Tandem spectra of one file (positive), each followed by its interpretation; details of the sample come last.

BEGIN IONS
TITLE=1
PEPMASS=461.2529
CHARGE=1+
407.2216 135 C26H31O4+ (loss of 3 H2O)
247.1691 576 C16H23O2+
229.1583 140 C16H21O+
225.1279 121 C16H17O+
205.1222 159 C13H17O2+
187.1479 170 C14H19+
183.1167 157 C14H15+
159.1167 168 C12H15+
145.1012 139 C11H13+
133.1012 124 C10H13+
119.0854 155 C9H11+
99.0440 999 C5H7O2+
71.0494 342 C4H7O+
69.0702 124 C5H9+
END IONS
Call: Ion C26H37O7+, likely [M+H]+ of C26H36O7; structure open. RT 238 s.

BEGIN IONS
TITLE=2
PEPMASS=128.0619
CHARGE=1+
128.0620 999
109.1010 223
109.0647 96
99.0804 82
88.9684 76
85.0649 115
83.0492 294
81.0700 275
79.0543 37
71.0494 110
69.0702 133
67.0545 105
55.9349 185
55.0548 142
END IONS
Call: Low-mass fragments fit 67.0545 C5H7+. Formula: undetermined. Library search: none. RT 241 s.

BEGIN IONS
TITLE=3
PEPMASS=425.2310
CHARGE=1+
407.2204 999 C26H31O4+ (loss of H2O)
389.2102 347 C26H29O3+ (loss of 2 H2O)
379.2287 396
365.2112 176 C24H29O3+ (loss of C2H4O2)
361.2152 291 C25H29O2+ (loss of CH2O2 + H2O)
351.2144 222
253.1582 176 C18H21O+
135.0804 176 C9H11O+
133.1012 193 C10H13+
125.0963 219 C8H13O+
109.0648 191 C7H9O+
107.0852 226 C8H11+
95.0856 194 C7H11+
69.0338 172 C4H5O+
END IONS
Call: Ion C26H33O5+, likely [M+H]+ of C26H32O5; structure open. RT 238 s.

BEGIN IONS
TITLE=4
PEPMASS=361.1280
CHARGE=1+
361.1260 120 C19H21O7+ (precursor)
333.1322 277 C18H21O6+ (loss of CO)
330.1071 233
329.1017 999 C18H17O6+ (loss of CH4O)
269.0801 126 C16H13O4+ (loss of C3H8O3)
255.1136 156
207.0652 126 C11H11O4+
179.0705 517 C10H11O3+
175.0389 133 C10H7O3+
167.0706 179 C9H11O3+
161.0960 102 C11H13O+
147.0441 147 C9H7O2+
135.0805 115 C9H11O+
107.0857 104 C8H11+
END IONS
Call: Ion C19H21O7+, likely [M+H]+ of C19H20O7; structure open. RT 240 s.

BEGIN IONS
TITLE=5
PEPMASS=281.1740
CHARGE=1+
281.1778 247 C16H25O4+ (precursor)
263.2116 999
263.1662 316
245.1532 230 C16H21O2+ (loss of 2 H2O)
211.0755 631
195.1012 593 C11H15O3+ (loss of C5H10O)
177.0920 254 C11H13O2+
155.1066 403 C9H15O2+
135.0806 251 C9H11O+
133.0644 241 C9H9O+
127.1117 678 C8H15O+
107.0491 411 C7H7O+
81.0699 230 C6H9+
71.0494 366 C4H7O+
END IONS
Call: Ion C16H25O4+, likely [M+H]+ of C16H24O4; structure open. RT 238 s.

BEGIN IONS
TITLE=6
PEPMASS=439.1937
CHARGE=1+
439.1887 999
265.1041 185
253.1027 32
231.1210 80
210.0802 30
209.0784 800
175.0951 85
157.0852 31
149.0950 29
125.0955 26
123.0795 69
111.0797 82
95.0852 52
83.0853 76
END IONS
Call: Low-mass fragments fit 95.0852 C7H11+, 83.0853 C6H11+. Formula: undetermined. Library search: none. RT 241 s.

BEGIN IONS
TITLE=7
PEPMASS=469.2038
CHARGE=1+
469.2047 999 C21H34NaO10+ (precursor)
345.1447 430
299.1959 100
267.1189 34
245.1378 80 C12H21O5+
225.0736 408 C9H14NaO5+
207.1493 278
189.1123 87 C9H17O4+
133.1010 61 C10H13+
125.0960 145 C8H13O+
111.0803 33 C7H11O+
107.0852 31 C8H11+
97.1011 91 C7H13+
93.0696 36 C7H9+
END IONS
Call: Ion C21H34NaO10+, likely [M+Na]+ of C21H34O10; structure open. This scan alone may not settle the call. RT 239 s.

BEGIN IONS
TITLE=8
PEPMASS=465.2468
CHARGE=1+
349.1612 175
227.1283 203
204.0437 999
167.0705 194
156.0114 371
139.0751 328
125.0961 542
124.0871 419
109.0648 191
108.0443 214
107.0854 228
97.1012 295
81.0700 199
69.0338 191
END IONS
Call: Low-mass fragments fit 167.0705 C9H11O3+, 125.0961 C8H13O+, 124.0871 C6H10N3+, 109.0648 C7H9O+, 108.0443 C6H6NO+, 107.0854 C8H11+, 97.1012 C7H13+, 81.0700 C6H9+, 69.0338 C4H5O+. Formula: undetermined. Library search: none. RT 240 s.

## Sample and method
Sample origin: Homo sapiens
Mass spectrometer: Q Exactive
Study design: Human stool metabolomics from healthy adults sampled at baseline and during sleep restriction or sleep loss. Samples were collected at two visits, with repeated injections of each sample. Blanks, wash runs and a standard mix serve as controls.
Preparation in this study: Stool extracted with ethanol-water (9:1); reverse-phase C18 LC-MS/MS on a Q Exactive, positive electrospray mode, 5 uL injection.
Treatment: sleep restriction/sleep loss
Method: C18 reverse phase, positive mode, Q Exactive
Time: visit 2
Material: stool
Extract: ethanol-water (9:1)
Title: ONR Primary - Stool
